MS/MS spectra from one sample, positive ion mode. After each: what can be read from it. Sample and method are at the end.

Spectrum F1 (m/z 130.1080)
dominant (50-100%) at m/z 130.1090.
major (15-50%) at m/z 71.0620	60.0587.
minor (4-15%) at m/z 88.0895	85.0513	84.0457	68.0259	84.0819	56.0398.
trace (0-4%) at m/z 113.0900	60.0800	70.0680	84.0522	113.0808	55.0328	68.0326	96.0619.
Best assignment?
The ion is C4H12N5+. This scan alone may not settle the call. Retention 0.4 min.

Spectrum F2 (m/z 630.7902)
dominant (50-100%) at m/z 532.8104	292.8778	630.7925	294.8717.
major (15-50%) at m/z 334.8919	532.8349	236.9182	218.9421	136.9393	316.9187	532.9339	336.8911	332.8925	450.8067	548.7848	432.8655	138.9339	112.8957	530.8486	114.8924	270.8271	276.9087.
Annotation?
Reads as inorganic or metal-containing ion. Estimated probability 0.80. Retention 0.4 min.

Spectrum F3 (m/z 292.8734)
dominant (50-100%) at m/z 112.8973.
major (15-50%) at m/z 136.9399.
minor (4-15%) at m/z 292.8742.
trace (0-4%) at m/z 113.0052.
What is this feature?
Probably not a sample metabolite as such: salt cluster ion, C2H6O6ClPNaK2+. This scan alone may not settle the call. Estimated probability 0.95. Retention 0.5 min.

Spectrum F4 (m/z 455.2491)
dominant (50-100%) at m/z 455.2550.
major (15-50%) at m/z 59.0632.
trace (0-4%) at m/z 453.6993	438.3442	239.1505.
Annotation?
Best ion formula, uncertain: C26H35N2O5+. This ion alone may not settle the call. Retention 0.9 min.

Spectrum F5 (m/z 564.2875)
dominant (50-100%) at m/z 547.2698 [C33H39O7+ (loss of NH3)].
major (15-50%) at m/z 119.0860 [C9H11+]	413.2008 [C27H27NO3+•].
minor (4-15%) at m/z 534.3076	413.2152	331.1376	547.2993	279.1211	413.1764	133.0638.
trace (0-4%) at m/z 564.2803	547.4340	129.0546	59.0657	547.2250	534.2848.
Identity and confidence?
Best ion formula, uncertain: C33H42NO7+. Estimated probability 0.57. Retention 1.6 min.

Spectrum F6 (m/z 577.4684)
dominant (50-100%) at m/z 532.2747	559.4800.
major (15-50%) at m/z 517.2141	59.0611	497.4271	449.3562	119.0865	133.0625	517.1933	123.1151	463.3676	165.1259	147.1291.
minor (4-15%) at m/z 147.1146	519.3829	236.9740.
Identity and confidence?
Fragments with one fitting formula: 119.0865 C9H11+, 59.0611 C2H7N2+. Formula: undetermined. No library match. Retention 2.0 min.

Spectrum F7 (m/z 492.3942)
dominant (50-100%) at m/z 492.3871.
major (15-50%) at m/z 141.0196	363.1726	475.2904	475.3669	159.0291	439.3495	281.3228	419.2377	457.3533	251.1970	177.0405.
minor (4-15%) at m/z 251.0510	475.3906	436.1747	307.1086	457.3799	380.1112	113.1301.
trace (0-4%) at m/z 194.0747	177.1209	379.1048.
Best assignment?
Fragments with one fitting formula: 141.0196 C6H5O4+. Formula: undetermined. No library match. Retention 2.2 min.

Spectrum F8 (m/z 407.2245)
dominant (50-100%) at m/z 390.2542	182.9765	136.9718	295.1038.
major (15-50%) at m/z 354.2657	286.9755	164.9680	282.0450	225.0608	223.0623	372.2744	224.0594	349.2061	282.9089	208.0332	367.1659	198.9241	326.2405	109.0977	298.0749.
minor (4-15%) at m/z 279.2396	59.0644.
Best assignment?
Best ion formula, uncertain: C20H39O4S2+. This scan alone may not settle the call. Retention 4.1 min.

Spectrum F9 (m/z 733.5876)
dominant (50-100%) at m/z 675.5407 [C37H76N2O6P+ (loss of C3H6O)].
major (15-50%) at m/z 184.0745 [C5H15NO4P+]	733.5850 [C40H82N2O7P+ precursor].
Annotation?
Best ion formula, uncertain: C40H82N2O7P+. This scan alone may not settle the call. Estimated probability 0.76. Retention 5.3 min.

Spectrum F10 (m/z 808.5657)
dominant (50-100%) at m/z 808.5663 [C42H83NO11P+ precursor].
minor (4-15%) at m/z 184.0735 [C5H15NO4P+].
trace (0-4%) at m/z 650.4342	262.0502	537.3375	185.0760	550.3460	222.0880 [C8H17NO4P+]	667.5090 [C39H72O6P+]	590.3456.
Annotation?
[M+H]+ of C42H82NO11P; a weak lead is CCCCCCCCCCCCCCCC(=O)OCC(COP(=O)([O-])OCC[N+](C)(C)C)OC(=O)CCCCCCCC1OOC(CCCCCCCC)O1 or something close to it. Likely class: Glycerophospholipids. Estimated probability 0.51. Retention 5.9 min.

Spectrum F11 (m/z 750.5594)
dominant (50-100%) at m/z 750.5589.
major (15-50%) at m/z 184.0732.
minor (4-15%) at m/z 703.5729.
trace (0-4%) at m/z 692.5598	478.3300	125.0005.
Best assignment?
Tentative formulas, best first: C40H81NO9P+ 0.59. The first would be C40H80NO9P as [M+H]+. If C40H81NO9P+: fragments: 692.5598 C38H79NO7P+, 478.3300 C24H49NO6P+, 184.0732 C5H15NO4P+. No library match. Retention 5.9 min.

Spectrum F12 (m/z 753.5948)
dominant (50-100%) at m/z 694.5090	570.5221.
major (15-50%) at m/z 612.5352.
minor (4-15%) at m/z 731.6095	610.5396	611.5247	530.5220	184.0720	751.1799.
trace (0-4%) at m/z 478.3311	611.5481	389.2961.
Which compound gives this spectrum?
Tentative formulas, best first: C43H81N2O8+ 0.11. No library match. Retention 6.8 min.

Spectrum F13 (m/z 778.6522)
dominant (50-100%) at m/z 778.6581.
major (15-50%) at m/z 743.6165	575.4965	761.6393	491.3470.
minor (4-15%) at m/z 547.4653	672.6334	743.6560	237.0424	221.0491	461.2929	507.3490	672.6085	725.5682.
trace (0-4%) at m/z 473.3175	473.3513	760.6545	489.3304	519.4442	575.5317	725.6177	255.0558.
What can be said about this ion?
Best ion formula, uncertain: C47H88NO7+. This spectrum alone may not be enough to confirm it. Retention 8.9 min.

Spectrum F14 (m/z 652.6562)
dominant (50-100%) at m/z 652.6592 [C42H86NO3+ precursor]	634.6469 [C42H84NO2+ (loss of H2O)].
minor (4-15%) at m/z 368.3852	284.2918.
trace (0-4%) at m/z 302.3073 [C18H40NO2+]	458.4685	369.3613	444.2850	368.4113	266.2803.
Annotation?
Likely formula C42H85NO3 ([M+H]+, ion C42H86NO3+). Likely class: Sphingolipids. This scan alone may not settle the call. Estimated probability 0.90. Retention 9.2 min.

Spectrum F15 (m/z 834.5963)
dominant (50-100%) at m/z 834.5976 [C48H85NO8P+ precursor].
major (15-50%) at m/z 523.4694 [C33H63O4+]	603.5328 [C39H71O4+].
minor (4-15%) at m/z 184.0728 [C5H15NO4P+]	551.5013 [C35H67O4+]	575.4996	577.5168 [C37H69O4+]	817.6956	549.4883 [C35H65O4+]	821.6568	817.6624	313.2716.
trace (0-4%) at m/z 521.4561 [C33H61O4+]	561.4480 [C35H62O3P+]	817.7854	776.5662	547.4589	547.4860	589.4743 [C37H66O3P+]	519.4459	651.5263	799.7180.
Best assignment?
Best ion formula, uncertain: C48H85NO8P+. Estimated probability 0.65. Retention 9.8 min.

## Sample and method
Organism or sample type: Homo sapiens
Clinical group: stopped therapy within 6 months due to arthralgia
Time: 3 months
Method: positive mode
Treatment: aromatase inhibitor therapy
Material: serum
Project: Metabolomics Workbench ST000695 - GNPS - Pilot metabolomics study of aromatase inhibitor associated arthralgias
